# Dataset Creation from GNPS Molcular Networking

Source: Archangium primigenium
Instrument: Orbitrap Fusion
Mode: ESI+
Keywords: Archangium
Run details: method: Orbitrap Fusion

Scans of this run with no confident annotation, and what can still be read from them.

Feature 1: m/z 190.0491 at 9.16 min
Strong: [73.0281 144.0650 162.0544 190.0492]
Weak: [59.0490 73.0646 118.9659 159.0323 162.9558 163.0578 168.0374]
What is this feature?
Likely formula C10H7NO3 ([M+H]+, ion C10H8NO3+).

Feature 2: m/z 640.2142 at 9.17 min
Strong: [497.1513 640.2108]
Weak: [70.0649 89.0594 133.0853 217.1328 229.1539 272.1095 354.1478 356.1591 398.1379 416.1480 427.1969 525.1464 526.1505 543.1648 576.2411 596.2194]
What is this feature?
Fragments with one fitting formula: 133.0853 C6H13O3+, 89.0594 C4H9O2+, 70.0649 C4H8N+. Commonly read as 89.0594 (polyethylene glycol unit), 70.0649 (proline immonium), though other structures fit.

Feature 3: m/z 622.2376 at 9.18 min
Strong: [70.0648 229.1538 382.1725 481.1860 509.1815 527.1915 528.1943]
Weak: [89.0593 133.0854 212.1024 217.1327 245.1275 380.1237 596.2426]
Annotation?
Fragments with one fitting formula: 89.0593 C4H9O2+, 70.0648 C4H8N+. Commonly read as 70.0648 (proline immonium), though other structures fit. Tentative formulas, best first: C32H36N3O10+ 0.10.

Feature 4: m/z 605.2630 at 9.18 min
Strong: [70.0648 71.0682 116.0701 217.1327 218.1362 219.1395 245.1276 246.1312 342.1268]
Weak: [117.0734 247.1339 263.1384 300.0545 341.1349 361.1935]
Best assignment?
Fragments with one fitting formula: 116.0701 C5H10NO2+, 70.0648 C4H8N+. Commonly read as 70.0648 (proline immonium), though other structures fit.

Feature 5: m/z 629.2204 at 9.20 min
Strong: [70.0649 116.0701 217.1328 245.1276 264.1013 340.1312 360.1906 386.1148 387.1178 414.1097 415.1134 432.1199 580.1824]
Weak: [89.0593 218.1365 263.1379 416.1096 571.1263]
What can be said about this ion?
Fragments with one fitting formula: 116.0701 C5H10NO2+, 89.0593 C4H9O2+, 70.0649 C4H8N+. Commonly read as 70.0649 (proline immonium), though other structures fit.

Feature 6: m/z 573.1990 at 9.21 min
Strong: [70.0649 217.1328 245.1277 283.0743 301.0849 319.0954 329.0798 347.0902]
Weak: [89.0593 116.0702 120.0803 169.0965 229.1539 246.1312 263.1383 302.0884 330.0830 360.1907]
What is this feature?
Fragments with one fitting formula: 169.0965 C8H13N2O2+, 120.0803 C8H10N+, 116.0702 C5H10NO2+, 89.0593 C4H9O2+, 70.0649 C4H8N+. Commonly read as 70.0649 (proline immonium), though other structures fit. Tentative formulas, best first: C35H29N2O6+ 0.38; C27H33N4O8S+ 0.29.

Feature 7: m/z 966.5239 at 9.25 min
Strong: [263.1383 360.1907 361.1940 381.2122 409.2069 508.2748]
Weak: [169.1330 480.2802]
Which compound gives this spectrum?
Likely formula C48H71N9O12 ([M+H]+, ion C48H72N9O12+).
Annotated peaks: 263.1383 C14H19N2O3+; 169.1330 C9H17N2O+

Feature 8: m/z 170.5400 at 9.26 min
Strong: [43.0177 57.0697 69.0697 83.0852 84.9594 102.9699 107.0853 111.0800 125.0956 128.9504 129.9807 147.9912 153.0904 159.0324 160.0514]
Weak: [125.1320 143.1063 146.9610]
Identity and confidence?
No confident match or formula.

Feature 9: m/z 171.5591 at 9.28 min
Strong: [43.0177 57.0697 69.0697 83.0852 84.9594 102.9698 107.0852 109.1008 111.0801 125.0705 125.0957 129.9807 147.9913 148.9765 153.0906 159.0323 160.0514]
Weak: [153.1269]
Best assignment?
Not annotated.

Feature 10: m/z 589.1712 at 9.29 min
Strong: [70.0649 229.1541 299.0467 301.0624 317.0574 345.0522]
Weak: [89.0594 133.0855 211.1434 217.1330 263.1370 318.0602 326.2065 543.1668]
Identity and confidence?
Fragments with one fitting formula: 89.0594 C4H9O2+, 70.0649 C4H8N+. Commonly read as 70.0649 (proline immonium), though other structures fit.

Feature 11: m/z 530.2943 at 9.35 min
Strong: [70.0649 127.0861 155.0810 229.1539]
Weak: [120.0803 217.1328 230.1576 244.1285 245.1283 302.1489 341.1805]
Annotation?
[M+H]+ of C27H39N5O6; a weak lead is CCC(C)C(NC(=O)C1CCCN1C(=O)C(Cc1ccccc1)NC(=O)C1CCCN1C(=O)CN)C(=O)O or something close to it. Class: Polypeptides.
Annotated peaks: 341.1805 C15H25N4O5+; 302.1489 C16H20N3O3+; 245.1283 C14H17N2O2+; 244.1285 C10H18N3O4+; 229.1539 C11H21N2O3+; 217.1328 C13H17N2O+; 155.0810 C7H11N2O2+; 127.0861 C6H11N2O+; 120.0803 C8H10N+; 70.0649 C4H8N+
Possible structures for C27H39N5O6 [M+H]+ (probability): 30% CCC(C)C(NC(=O)C1CCCN1C(=O)C(Cc1ccccc1)NC(=O)C1CCCN1C(=O)CN)C(=O)O; 21% CC(C)CC(NC(=O)C1CCCN1C(=O)C(Cc1ccccc1)NC(=O)C1CCCN1C(=O)CN)C(=O)O; 49% none of these

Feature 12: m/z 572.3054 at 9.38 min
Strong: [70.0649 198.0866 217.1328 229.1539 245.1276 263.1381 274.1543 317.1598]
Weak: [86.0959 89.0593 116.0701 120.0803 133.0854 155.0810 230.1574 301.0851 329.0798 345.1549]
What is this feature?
Best ion formula, uncertain: C29H42N5O7+.
Annotated peaks: 345.1549 C17H21N4O4+; 317.1598 C16H21N4O3+; 301.0851 C20H13O3+; 274.1543 C15H20N3O2+; 263.1381 C14H19N2O3+; 245.1276 C14H17N2O2+; 229.1539 C11H21N2O3+; 217.1328 C13H17N2O+; 198.0866 C8H12N3O3+; 155.0810 C7H11N2O2+; 120.0803 C8H10N+; 116.0701 C5H10NO2+; 86.0959 C5H12N+; 70.0649 C4H8N+

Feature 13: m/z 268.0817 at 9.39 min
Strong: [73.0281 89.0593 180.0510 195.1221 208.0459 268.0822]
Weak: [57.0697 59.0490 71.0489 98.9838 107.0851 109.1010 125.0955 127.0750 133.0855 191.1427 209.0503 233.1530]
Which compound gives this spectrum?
Fragments with one fitting formula: 89.0593 C4H9O2+, 73.0281 C3H5O2+, 59.0490 C3H7O+. Commonly read as 89.0593 (polyethylene glycol unit), though other structures fit.

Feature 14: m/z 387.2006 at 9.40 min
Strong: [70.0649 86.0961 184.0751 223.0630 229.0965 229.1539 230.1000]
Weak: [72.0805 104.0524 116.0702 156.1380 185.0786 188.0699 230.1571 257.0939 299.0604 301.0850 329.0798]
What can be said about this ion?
Fragments with one fitting formula: 156.1380 C9H18NO+, 116.0702 C5H10NO2+, 86.0961 C5H12N+, 72.0805 C4H10N+, 70.0649 C4H8N+. Commonly read as 70.0649 (proline immonium), though other structures fit.

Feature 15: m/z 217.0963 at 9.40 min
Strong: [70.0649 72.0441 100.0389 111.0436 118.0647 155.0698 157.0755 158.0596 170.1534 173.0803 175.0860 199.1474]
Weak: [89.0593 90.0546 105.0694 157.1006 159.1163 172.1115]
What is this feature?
[M+H]+ of C12H12N2O2; a weak lead is N-Acetyl-beta-oxotryptamine, CC(=O)NCC(=O)c1c[nH]c2ccccc12 or something close to it. Class: Indoles and derivatives.
Annotated peaks: 175.0860 C10H11N2O+; 158.0596 C10H8NO+; 157.0755 C10H9N2+; 118.0647 C8H8N+; 111.0436 C6H7O2+; 105.0694 C8H9+; 100.0389 C4H6NO2+; 90.0546 C3H8NO2+; 72.0441 C3H6NO+; 70.0649 C4H8N+
Possible structures for C12H12N2O2 [M+H]+ (probability): 37% N-Acetyl-beta-oxotryptamine, CC(=O)NCC(=O)c1c[nH]c2ccccc12; 3% N-[(1S)-1-(1H-indol-3-yl)-2-oxoethyl]acetamide, CC(=O)NC(C=O)c1c[nH]c2ccccc12; 60% none of these

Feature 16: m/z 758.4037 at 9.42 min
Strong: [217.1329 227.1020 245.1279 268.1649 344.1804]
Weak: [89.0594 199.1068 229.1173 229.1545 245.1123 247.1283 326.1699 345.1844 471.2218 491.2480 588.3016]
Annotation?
Likely formula C37H55N7O10 ([M+H]+, ion C37H56N7O10+). Class: Carboxylic acids and derivatives.
Annotated peaks: 588.3016 C29H42N5O8+; 491.2480 C24H35N4O7+; 344.1804 C15H26N3O6+; 326.1699 C15H24N3O5+; 268.1649 C13H22N3O3+; 247.1283 C10H19N2O5+; 245.1279 C14H17N2O2+; 245.1123 C10H17N2O5+; 229.1545 C11H21N2O3+; 229.1173 C10H17N2O4+; 227.1020 C10H15N2O4+; 217.1329 C13H17N2O+; 199.1068 C9H15N2O3+
Possible structures for C37H55N7O10 [M+H]+ (probability): 22% CC(NC(=O)C(N)C(C)C)C(=O)N1CCCC1C(=O)NC(Cc1ccccc1)C(=O)N1CCCC1C(=O)NC(CCC(=O)O)C(=O)NC(C(=O)O)C(C)C (in silico); 78% none of these

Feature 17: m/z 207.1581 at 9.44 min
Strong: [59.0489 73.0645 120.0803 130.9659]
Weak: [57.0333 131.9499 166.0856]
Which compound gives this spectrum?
Fragments with one fitting formula: 120.0803 C8H10N+, 73.0645 C4H9O+, 59.0489 C3H7O+. Tentative formulas, best first: C10H23O4+ 0.29.

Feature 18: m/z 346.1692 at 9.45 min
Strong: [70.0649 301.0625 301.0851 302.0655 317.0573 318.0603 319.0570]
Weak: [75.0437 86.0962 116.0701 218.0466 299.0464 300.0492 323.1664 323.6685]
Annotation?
Fragments with one fitting formula: 86.0962 C5H12N+, 75.0437 C3H7O2+, 70.0649 C4H8N+.

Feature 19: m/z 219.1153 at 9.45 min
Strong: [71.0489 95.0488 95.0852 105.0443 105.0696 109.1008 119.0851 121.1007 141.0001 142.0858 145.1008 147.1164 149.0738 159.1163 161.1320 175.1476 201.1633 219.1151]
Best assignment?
Best ion formula, uncertain: C9H19N2O2S+. The call may need more than this one scan.
Annotated peaks: 219.1151 C9H19N2O2S+ (precursor); 149.0738 C5H13N2OS+; 142.0858 C7H12NO2+; 121.1007 C9H13+; 119.0851 C9H11+; 109.1008 C8H13+; 105.0696 C8H9+; 105.0443 C6H5N2+; 95.0852 C7H11+; 95.0488 C6H7O+; 71.0489 C4H7O+
Possible structures for C9H18N2O2S [M+H]+ (probability): 42% N-[3-oxo-3-(2-sulfanylethylamino)propyl]butanamide, CCCC(=O)NCCC(=O)NCCS; 58% none of these

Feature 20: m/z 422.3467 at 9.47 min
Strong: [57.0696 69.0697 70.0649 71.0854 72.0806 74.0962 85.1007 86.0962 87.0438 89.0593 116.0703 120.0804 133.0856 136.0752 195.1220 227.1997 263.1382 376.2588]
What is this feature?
Fragments with one fitting formula: 136.0752 C8H10NO+, 133.0856 C6H13O3+, 120.0804 C8H10N+, 116.0703 C5H10NO2+, 89.0593 C4H9O2+, 87.0438 C4H7O2+, 86.0962 C5H12N+, 85.1007 C6H13+, 74.0962 C4H12N+, 72.0806 C4H10N+, 71.0854 C5H11+, 70.0649 C4H8N+, 69.0697 C5H9+, 57.0696 C4H9+. Commonly read as 133.0856 (polyethylene glycol unit), 120.0804 (phenylalanine immonium), 89.0593 (polyethylene glycol unit), though other structures fit. Tentative formulas, best first: C22H48NO6+ 0.30.

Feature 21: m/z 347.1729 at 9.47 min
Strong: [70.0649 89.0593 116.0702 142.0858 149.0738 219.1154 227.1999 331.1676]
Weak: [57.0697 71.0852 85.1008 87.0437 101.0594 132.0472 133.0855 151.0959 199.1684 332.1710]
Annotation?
Fragments with one fitting formula: 151.0959 C6H15O4+, 142.0858 C7H12NO2+, 133.0855 C6H13O3+, 116.0702 C5H10NO2+, 101.0594 C5H9O2+, 89.0593 C4H9O2+, 87.0437 C4H7O2+, 85.1008 C6H13+, 71.0852 C5H11+, 70.0649 C4H8N+, 57.0697 C4H9+. Commonly read as 89.0593 (polyethylene glycol unit), 70.0649 (proline immonium), though other structures fit.

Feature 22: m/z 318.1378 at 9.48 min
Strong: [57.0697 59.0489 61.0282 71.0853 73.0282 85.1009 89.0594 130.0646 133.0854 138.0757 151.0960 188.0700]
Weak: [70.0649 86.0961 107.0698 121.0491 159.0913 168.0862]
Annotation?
Losses from the precursor: C6H12O6 to 138.0757. Fragments with one fitting formula: 159.0913 C10H11N2+, 151.0960 C6H15O4+, 133.0854 C6H13O3+, 130.0646 C9H8N+, 121.0491 C4H9O4+, 107.0698 C4H11O3+, 89.0594 C4H9O2+, 86.0961 C5H12N+, 85.1009 C6H13+, 73.0282 C3H5O2+, 71.0853 C5H11+, 70.0649 C4H8N+, 61.0282 C2H5O2+, 59.0489 C3H7O+, 57.0697 C4H9+. Commonly read as 89.0594 (polyethylene glycol unit), though other structures fit. Tentative formulas, best first: C10H24NO10+ 0.50.

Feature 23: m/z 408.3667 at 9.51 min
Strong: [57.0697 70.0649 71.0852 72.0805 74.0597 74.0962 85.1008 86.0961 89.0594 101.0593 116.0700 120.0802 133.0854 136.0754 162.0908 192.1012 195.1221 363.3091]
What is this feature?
Best ion formula, uncertain: C22H50NO5+.
Annotated peaks: 363.3091 C20H43O5+; 195.1221 C8H19O5+; 101.0593 C5H9O2+; 85.1008 C6H13+; 71.0852 C5H11+; 57.0697 C4H9+

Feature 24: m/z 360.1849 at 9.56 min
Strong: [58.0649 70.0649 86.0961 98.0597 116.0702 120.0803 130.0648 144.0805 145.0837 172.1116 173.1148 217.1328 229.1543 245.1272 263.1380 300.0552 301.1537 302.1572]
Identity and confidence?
Fragments with one fitting formula: 172.1116 C12H14N+, 144.0805 C10H10N+, 130.0648 C9H8N+, 120.0803 C8H10N+, 116.0702 C5H10NO2+, 98.0597 C5H8NO+, 86.0961 C5H12N+, 70.0649 C4H8N+, 58.0649 C3H8N+. Commonly read as 130.0648 (indole methylene), 120.0803 (phenylalanine immonium), 86.0961 (leucine or isoleucine immonium), though other structures fit.

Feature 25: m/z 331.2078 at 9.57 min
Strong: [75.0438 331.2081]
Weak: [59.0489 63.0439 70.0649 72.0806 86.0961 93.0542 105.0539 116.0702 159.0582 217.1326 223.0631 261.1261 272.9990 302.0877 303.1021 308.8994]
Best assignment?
Fragments with one fitting formula: 116.0702 C5H10NO2+, 105.0539 C4H9O3+, 93.0542 C3H9O3+, 86.0961 C5H12N+, 75.0438 C3H7O2+, 72.0806 C4H10N+, 70.0649 C4H8N+, 59.0489 C3H7O+. Commonly read as 70.0649 (proline immonium), though other structures fit.
